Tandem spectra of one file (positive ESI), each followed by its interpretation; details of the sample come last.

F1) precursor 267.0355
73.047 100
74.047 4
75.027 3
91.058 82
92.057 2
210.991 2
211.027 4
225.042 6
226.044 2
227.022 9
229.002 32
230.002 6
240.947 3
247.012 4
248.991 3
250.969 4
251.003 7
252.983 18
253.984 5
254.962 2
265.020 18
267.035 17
Likely metal adduct ion. This scan alone may not settle the call. Confidence 0.95. RT 9 s.

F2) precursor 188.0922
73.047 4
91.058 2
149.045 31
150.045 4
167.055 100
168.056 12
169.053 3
Likely siloxane background ion. Confidence 0.95. RT 9 s.

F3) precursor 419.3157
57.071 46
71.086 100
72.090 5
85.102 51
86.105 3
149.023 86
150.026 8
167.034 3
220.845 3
C26H43O4+; most likely C26H42O4 as [M+H]+. No structure assigned. Likely class: Benzene and substituted derivatives. Confidence 0.99. RT 9 s.
Candidates for C26H42O4 [M+H]+, with the chance of each: Diisononyl phthalate, CC(C)CCCCCCOC(=O)c1ccccc1C(=O)OCCCCCCC(C)C, p=0.30; Bis(3,5,5-trimethylhexyl) phthalate, CC(CCOC(=O)c1ccccc1C(=O)OCCC(C)CC(C)(C)C)CC(C)(C)C, p=0.05; bis(2,4-dimethylheptyl) benzene-1,2-dicarboxylate, CCCC(C)CC(C)COC(=O)c1ccccc1C(=O)OCC(C)CC(C)CCC, p=0.03; not listed, p=0.62
Assigned peaks: 149.023: C8H5O3+; 85.102: C6H13+; 71.086: C5H11+; 57.071: C4H9+

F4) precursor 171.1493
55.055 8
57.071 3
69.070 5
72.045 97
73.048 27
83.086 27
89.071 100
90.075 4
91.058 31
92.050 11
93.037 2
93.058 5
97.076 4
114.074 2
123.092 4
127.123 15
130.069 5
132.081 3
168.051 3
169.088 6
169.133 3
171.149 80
Tentatively 3-Cyclohexyl-1,1-dimethylurea, CN(C)C(=O)NC1CCCCC1 or a related isomer (C9H18N2O, [M+H]+). Confidence 0.54. RT 10 s.
Candidates for C9H18N2O [M+H]+, with the chance of each: 3-Cyclohexyl-1,1-dimethylurea, CN(C)C(=O)NC1CCCCC1, p=0.31; not listed, p=0.69
Assigned peaks: 171.149: C9H19N2O+ (precursor); 127.123: C7H15N2+ (loss of C2H4O); 97.076: C5H9N2+ (loss of C4H10O); 92.050: C6H6N+ (loss of C3H13NO); 89.071: C3H9N2O+ (loss of C6H10); 83.086: C6H11+ (loss of C3H8N2O); 72.045: C3H6NO+ (loss of C6H13N); 69.070: C5H9+ (loss of C4H10N2O); 55.055: C4H7+ (loss of C5H12N2O)

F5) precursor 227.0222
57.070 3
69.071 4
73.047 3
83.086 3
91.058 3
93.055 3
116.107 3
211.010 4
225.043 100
Likely siloxane background ion. Confidence 0.95. RT 10 s.

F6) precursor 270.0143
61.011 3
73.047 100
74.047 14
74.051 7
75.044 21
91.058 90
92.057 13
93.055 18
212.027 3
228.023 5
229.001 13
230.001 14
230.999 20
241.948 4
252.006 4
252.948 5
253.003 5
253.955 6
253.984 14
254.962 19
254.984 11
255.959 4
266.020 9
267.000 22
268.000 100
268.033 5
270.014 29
Likely siloxane background ion. This scan alone may not settle the call. Confidence 0.93. RT 11 s.

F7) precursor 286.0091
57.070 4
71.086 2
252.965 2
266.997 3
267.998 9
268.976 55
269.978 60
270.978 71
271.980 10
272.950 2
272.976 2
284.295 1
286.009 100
Likely inorganic or metal-containing ion. Confidence 0.80. RT 11 s.

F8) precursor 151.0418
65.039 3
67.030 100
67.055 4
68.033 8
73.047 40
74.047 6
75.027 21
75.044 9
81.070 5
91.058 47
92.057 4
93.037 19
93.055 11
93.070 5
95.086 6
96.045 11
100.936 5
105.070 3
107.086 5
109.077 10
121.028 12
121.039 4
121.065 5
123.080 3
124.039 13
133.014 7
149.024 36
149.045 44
Fragments with one fitting formula: 93.055 C3H9O3+, 75.044 C3H7O2+. RT 12 s.

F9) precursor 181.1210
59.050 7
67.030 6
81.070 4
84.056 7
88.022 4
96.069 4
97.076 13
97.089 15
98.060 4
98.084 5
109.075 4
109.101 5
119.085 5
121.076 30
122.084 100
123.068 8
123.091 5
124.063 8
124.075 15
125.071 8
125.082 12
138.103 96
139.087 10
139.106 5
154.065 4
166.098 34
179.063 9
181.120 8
Fragments with one fitting formula: 166.098 C8H12N3O+, 139.087 C7H11N2O+, 138.103 C7H12N3+, 125.082 C5H9N4+, 125.071 C6H9N2O+, 124.075 C7H10NO+, 121.076 C7H9N2+, 109.101 C8H13+, 84.056 C3H6N3+. RT 12 s.

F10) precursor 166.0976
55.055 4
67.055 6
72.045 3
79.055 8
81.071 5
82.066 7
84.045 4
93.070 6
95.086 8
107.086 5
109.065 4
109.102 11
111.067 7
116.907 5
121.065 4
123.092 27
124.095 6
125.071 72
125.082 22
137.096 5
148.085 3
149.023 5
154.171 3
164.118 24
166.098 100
Ion formula probably C8H12N3O+. Confidence 0.62. RT 12 s.
Assigned peaks: 166.098: C8H12N3O+ (precursor); 125.071: C6H9N2O+ (loss of C2H3N); 123.092: C7H11N2+ (loss of HNCO); 109.065: C7H9O+ (loss of CH3N3); 95.086: C7H11+ (loss of CHN3O); 93.070: C7H9+ (loss of CH3N3O); 84.045: C4H6NO+ (loss of C4H6N2); 82.066: C5H8N+ (loss of C3H4N2O); 81.071: C6H9+ (loss of C2H3N3O); 79.055: C6H7+ (loss of C2H5N3O); 72.045: C3H6NO+ (loss of C5H6N2); 67.055: C5H7+ (loss of C3H5N3O); 55.055: C4H7+ (loss of C4H5N3O)

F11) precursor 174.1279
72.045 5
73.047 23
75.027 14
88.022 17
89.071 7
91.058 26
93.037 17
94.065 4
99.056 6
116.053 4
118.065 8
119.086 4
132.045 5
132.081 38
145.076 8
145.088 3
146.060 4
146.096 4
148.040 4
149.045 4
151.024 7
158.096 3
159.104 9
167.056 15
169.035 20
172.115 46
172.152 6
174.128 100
C12H16N+; most likely C12H15N as [M+H]+. No structure assigned. RT 13 s.

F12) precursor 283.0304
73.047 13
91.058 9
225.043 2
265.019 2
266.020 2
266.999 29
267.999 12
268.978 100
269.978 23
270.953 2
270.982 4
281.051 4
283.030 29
Likely inorganic or metal-containing ion. Confidence 0.80. RT 13 s.

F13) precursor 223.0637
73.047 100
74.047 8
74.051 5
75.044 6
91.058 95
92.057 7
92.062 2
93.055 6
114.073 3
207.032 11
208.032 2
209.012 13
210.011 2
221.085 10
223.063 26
Likely siloxane background ion. This scan alone may not settle the call. Confidence 0.93. RT 14 s.

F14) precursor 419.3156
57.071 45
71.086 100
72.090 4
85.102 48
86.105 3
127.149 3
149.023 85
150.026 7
C26H43O4+; most likely C26H42O4 as [M+H]+. No structure assigned. Confidence 0.99. RT 15 s.
Candidates for C26H42O4 [M+H]+, with the chance of each: Diisononyl phthalate, CC(C)CCCCCCOC(=O)c1ccccc1C(=O)OCCCCCCC(C)C, p=0.30; Bis(3,5,5-trimethylhexyl) phthalate, CC(CCOC(=O)c1ccccc1C(=O)OCCC(C)CC(C)(C)C)CC(C)(C)C, p=0.05; bis(2,4-dimethylheptyl) benzene-1,2-dicarboxylate, CCCC(C)CC(C)COC(=O)c1ccccc1C(=O)OCC(C)CC(C)CCC, p=0.03; not listed, p=0.62
Assigned peaks: 149.023: C8H5O3+; 85.102: C6H13+; 71.086: C5H11+; 57.071: C4H9+

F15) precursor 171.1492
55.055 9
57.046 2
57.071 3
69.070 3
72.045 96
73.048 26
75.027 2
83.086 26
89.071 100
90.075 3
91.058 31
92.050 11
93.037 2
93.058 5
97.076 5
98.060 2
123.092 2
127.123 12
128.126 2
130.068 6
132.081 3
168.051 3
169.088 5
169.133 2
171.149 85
Tentatively 3-Cyclohexyl-1,1-dimethylurea, CN(C)C(=O)NC1CCCCC1 or a related isomer (C9H18N2O, [M+H]+). Confidence 0.54. RT 15 s.
Candidates for C9H18N2O [M+H]+, with the chance of each: 3-Cyclohexyl-1,1-dimethylurea, CN(C)C(=O)NC1CCCCC1, p=0.31; not listed, p=0.69
Assigned peaks: 171.149: C9H19N2O+ (precursor); 127.123: C7H15N2+ (loss of C2H4O); 97.076: C5H9N2+ (loss of C4H10O); 92.050: C6H6N+ (loss of C3H13NO); 89.071: C3H9N2O+ (loss of C6H10); 83.086: C6H11+ (loss of C3H8N2O); 72.045: C3H6NO+ (loss of C6H13N); 55.055: C4H7+ (loss of C5H12N2O)

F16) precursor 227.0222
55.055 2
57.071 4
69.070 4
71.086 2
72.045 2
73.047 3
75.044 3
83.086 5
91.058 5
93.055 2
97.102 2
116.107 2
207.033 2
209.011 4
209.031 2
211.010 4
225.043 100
Likely siloxane background ion. Confidence 0.95. RT 16 s.

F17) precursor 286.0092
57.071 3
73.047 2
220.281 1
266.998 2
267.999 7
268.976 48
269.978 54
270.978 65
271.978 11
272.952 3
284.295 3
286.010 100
Likely inorganic or metal-containing ion. Confidence 0.80. RT 16 s.

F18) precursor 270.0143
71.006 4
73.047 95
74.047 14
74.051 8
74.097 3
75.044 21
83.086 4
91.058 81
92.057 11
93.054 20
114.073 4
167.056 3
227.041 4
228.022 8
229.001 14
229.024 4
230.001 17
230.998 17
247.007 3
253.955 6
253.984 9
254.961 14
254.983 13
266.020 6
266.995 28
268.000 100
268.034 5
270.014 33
Likely siloxane background ion. This scan alone may not settle the call. Confidence 0.93. RT 16 s.

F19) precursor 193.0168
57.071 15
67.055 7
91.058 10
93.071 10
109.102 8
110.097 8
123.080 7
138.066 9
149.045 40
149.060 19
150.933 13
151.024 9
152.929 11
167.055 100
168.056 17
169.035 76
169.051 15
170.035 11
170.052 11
Likely siloxane background ion. Confidence 0.95. RT 16 s.

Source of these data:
Instrument: Q Exactive HF
Preparation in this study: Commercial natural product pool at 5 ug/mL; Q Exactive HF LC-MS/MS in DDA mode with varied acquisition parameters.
Material: commercial natural products pool
Dose: 5 ug/mL
Method: DDA, isolation window setting 4
Title: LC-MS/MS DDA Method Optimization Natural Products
